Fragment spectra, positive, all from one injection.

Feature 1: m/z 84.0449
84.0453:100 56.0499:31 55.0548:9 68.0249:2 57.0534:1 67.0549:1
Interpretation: Neutral losses: CO to 56.0499. Fragments with one fitting formula: 68.0249 C2H2N3+, 56.0499 C3H6N+.

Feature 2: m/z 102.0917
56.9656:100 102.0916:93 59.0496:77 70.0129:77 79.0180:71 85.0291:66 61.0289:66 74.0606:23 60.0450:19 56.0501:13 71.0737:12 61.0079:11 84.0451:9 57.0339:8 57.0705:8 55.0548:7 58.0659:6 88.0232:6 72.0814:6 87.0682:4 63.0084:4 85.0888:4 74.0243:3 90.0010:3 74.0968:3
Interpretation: Ion formula probably C5H12NO+. Another ion of the same compound would help confirm this. Much of the strong signal is not assigned to this ion.

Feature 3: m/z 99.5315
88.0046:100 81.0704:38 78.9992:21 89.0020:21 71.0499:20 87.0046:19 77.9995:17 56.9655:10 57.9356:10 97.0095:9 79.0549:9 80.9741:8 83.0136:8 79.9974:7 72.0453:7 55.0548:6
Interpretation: Not annotated.

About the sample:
Species named by the depositors: Rattus norvegicus
MS platform: Thermo Q Exactive HF-X Orbitrap
Preparation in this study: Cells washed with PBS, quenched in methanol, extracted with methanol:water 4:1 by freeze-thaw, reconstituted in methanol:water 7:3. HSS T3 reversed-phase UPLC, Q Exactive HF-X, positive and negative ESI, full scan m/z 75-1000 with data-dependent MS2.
Method: positive ion mode, reversed phase HSS T3
Run details: material: Rat H9C2 cell line; chromatography: Reversed phase; ACQUITY UPLC HSS T3 (100 x 2.1mm,1.8um)
Study: The metabolic effects of succinylation and desuccinylation of HADHB at lysine 292
